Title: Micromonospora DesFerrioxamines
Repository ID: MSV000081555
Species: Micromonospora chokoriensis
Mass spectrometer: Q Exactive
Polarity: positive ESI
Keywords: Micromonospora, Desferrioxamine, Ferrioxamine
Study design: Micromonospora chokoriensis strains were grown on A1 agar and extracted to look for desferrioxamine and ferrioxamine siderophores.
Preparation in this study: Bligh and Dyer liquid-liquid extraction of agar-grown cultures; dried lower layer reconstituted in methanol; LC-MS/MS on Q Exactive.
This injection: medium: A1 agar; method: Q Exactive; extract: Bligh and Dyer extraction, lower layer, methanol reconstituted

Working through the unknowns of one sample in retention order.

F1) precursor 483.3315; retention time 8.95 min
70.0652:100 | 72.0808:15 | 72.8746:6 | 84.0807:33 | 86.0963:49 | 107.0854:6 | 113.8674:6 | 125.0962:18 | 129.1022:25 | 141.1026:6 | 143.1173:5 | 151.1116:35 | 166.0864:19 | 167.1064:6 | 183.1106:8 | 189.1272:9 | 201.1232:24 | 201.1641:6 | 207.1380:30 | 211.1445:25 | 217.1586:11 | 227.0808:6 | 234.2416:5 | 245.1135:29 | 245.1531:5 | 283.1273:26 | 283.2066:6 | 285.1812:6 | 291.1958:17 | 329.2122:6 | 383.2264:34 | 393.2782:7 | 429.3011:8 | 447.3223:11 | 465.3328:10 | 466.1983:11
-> Low-mass fragments fit 166.0864 C9H12NO2+, 151.1116 C10H15O+, 141.1026 C7H13N2O+, 129.1022 C6H13N2O+, 125.0962 C8H13O+, 107.0854 C8H11+, 86.0963 C5H12N+, 84.0807 C5H10N+, 72.0808 C4H10N+, 70.0652 C4H8N+.

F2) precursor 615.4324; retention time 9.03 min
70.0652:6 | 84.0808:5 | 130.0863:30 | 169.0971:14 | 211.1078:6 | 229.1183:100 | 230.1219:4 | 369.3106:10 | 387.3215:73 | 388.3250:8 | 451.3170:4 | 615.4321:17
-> Best ion formula, uncertain: C31H59N4O8+. Estimated probability 0.59.
Peak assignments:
m/z 615.4321 precursor
m/z 451.3170 C25H43N2O5+ (C6H16N2O3 lost)
m/z 387.3215 C21H43N2O4+
m/z 369.3106 C21H41N2O3+
m/z 229.1183 C10H17N2O4+
m/z 211.1078 C10H15N2O3+
m/z 169.0971 C8H13N2O2+
m/z 130.0863 C6H12NO2+
m/z 84.0808 C5H10N+
m/z 70.0652 C4H8N+

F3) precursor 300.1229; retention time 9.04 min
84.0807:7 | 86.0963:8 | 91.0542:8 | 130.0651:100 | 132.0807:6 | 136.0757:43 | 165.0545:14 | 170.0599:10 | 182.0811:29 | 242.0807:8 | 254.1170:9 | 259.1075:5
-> [M+H]+ of C17H17NO4; best candidate, uncertain: 3-(4-hydroxyphenyl)-2-[(2-phenylacetyl)amino]propanoic acid, O=C(Cc1ccccc1)NC(Cc1ccc(O)cc1)C(=O)O. Estimated probability 0.52.
Peak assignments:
m/z 254.1170 C16H16NO2+ (CH2O2 lost)
m/z 242.0807 C14H12NO3+ (C3H6O lost)
m/z 182.0811 C9H12NO3+ (C8H6O lost)
m/z 170.0599 C11H8NO+ (C6H10O3 lost)
m/z 165.0545 C9H9O3+ (C8H9NO lost)
m/z 136.0757 C8H10NO+ (C9H8O3 lost)
m/z 132.0807 C9H10N+ (C8H8O4 lost)
m/z 130.0651 C9H8N+ (C8H10O4 lost)
m/z 91.0542 C7H7+
m/z 86.0963 C5H12N+
m/z 84.0807 C5H10N+
Structure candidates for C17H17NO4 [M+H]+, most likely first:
3-(4-hydroxyphenyl)-2-[(2-phenylacetyl)amino]propanoic acid, O=C(Cc1ccccc1)NC(Cc1ccc(O)cc1)C(=O)O 52%
none of these 48%

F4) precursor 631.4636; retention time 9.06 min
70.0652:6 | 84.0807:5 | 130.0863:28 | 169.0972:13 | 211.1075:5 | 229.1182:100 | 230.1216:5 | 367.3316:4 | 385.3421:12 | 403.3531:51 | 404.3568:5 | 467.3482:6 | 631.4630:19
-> Ranked ion formulas (unconfirmed): C32H63N4O8+ (88% of fragment height). If C32H63N4O8+: main product ions: 467.3482 C26H47N2O5+, 403.3531 C22H47N2O4+, 385.3421 C22H45N2O3+, 367.3316 C22H43N2O2+, 229.1182 C10H17N2O4+, 211.1075 C10H15N2O3+, 169.0972 C8H13N2O2+, 130.0863 C6H12NO2+, 84.0807 C5H10N+, 70.0652 C4H8N+.

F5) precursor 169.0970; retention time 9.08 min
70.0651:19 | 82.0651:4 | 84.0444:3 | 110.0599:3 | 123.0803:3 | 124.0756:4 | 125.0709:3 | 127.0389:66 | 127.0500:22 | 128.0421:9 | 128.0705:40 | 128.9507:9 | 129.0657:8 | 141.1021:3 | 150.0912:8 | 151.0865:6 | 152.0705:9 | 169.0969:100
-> The ion is C8H13N2O2+. Likely class: Carboxylic acids and derivatives. Estimated probability 1.00.
Peak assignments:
m/z 169.0969 precursor
m/z 152.0705 C8H10NO2+ (NH3 lost)
m/z 151.0865 C8H11N2O+ (H2O lost)
m/z 141.1021 C7H13N2O+ (CO lost)
m/z 129.0657 C5H9N2O2+ (C3H4 lost)
m/z 128.0705 C6H10NO2+ (C2H3N lost)
m/z 127.0500 C5H7N2O2+ (C3H6 lost)
m/z 125.0709 C6H9N2O+ (C2H4O lost)
m/z 124.0756 C7H10NO+ (CH3NO lost)
m/z 110.0599 C6H8NO+ (C2H5NO lost)
m/z 84.0444 C4H6NO+ (C4H7NO lost)
m/z 82.0651 C5H8N+ (C3H5NO2 lost)
m/z 70.0651 C4H8N+ (C4H5NO2 lost)

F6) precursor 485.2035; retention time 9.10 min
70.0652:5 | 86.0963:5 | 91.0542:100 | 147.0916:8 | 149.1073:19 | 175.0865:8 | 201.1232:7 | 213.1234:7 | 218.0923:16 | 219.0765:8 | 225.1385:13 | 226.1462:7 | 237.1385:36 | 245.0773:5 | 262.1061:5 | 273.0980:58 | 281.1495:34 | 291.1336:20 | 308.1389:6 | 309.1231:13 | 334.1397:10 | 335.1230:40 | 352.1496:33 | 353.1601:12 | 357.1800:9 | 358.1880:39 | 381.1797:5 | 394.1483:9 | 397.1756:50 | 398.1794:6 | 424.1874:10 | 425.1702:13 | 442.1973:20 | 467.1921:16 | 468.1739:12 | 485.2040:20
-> Likely formula C24H28N4O7 ([M+H]+, ion C24H29N4O7+). Estimated probability 0.90.
Peak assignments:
m/z 485.2040 precursor
m/z 467.1921 C24H27N4O6+ (H2O lost)
m/z 442.1973 C23H28N3O6+ (HNCO lost)
m/z 425.1702 C23H25N2O6+ (CH4N2O lost)
m/z 424.1874 C23H26N3O5+ (CH3NO2 lost)
m/z 397.1756 C22H25N2O5+ (C2H4N2O2 lost)
m/z 381.1797 C22H25N2O4+ (C2H4N2O3 lost)
m/z 358.1880 C20H26N2O4+•
m/z 357.1800 C20H25N2O4+ (C4H4N2O3 lost)
m/z 353.1601 C19H21N4O3+ (C5H8O4 lost)
m/z 352.1496 C16H22N3O6+ (C8H7NO lost)
m/z 335.1230 C16H19N2O6+ (C8H10N2O lost)
m/z 334.1397 C16H20N3O5+ (C8H9NO2 lost)
m/z 309.1231 C18H17N2O3+ (C6H12N2O4 lost)
m/z 308.1389 C18H18N3O2+ (C6H11NO5 lost)
m/z 291.1336 C15H19N2O4+ (C9H10N2O3 lost)
m/z 281.1495 C14H21N2O4+
m/z 273.0980 C13H13N4O3+
m/z 245.0773 C9H13N2O6+
m/z 237.1385 C16H17N2+
m/z 225.1385 C15H17N2+
m/z 219.0765 C11H11N2O3+
m/z 218.0923 C11H12N3O2+
m/z 213.1234 C10H17N2O3+
m/z 201.1232 C9H17N2O3+
m/z 175.0865 C10H11N2O+
m/z 149.1073 C9H13N2+
m/z 147.0916 C9H11N2+
m/z 91.0542 C7H7+
m/z 86.0963 C5H12N+
m/z 70.0652 C4H8N+

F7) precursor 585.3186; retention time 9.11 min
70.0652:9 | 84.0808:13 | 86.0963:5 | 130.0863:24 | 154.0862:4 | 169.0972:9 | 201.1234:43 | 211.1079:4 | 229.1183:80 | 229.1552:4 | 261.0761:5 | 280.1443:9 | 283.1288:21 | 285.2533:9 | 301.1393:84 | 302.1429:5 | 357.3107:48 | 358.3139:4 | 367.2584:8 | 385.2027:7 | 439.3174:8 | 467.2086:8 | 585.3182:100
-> Low-mass fragments fit 169.0972 C8H13N2O2+, 130.0863 C6H12NO2+, 86.0963 C5H12N+, 84.0808 C5H10N+, 70.0652 C4H8N+.

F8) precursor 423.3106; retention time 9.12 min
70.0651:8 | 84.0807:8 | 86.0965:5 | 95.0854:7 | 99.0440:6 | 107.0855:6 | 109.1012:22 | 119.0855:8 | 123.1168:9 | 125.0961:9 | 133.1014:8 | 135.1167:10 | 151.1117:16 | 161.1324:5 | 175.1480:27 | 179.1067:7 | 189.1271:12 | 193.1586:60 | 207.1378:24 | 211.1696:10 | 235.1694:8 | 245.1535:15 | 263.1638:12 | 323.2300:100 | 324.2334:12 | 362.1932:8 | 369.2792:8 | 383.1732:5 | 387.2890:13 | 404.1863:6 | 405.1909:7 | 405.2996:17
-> The ion is C25H43O5+. Estimated probability 0.98.
Peak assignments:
m/z 405.2996 C25H41O4+ (H2O lost)
m/z 387.2890 C25H39O3+ (2 H2O lost)
m/z 369.2792 C25H37O2+ (3 H2O lost)
m/z 263.1638 C16H23O3+ (C9H20O2 lost)
m/z 235.1694 C15H23O2+ (C10H20O3 lost)
m/z 211.1696 C13H23O2+
m/z 207.1378 C13H19O2+
m/z 193.1586 C13H21O+
m/z 189.1271 C13H17O+
m/z 179.1067 C11H15O2+
m/z 175.1480 C13H19+
m/z 161.1324 C12H17+
m/z 151.1117 C10H15O+
m/z 135.1167 C10H15+
m/z 133.1014 C10H13+
m/z 125.0961 C8H13O+
m/z 123.1168 C9H15+
m/z 119.0855 C9H11+
m/z 109.1012 C8H13+
m/z 107.0855 C8H11+
m/z 99.0440 C5H7O2+
m/z 95.0854 C7H11+
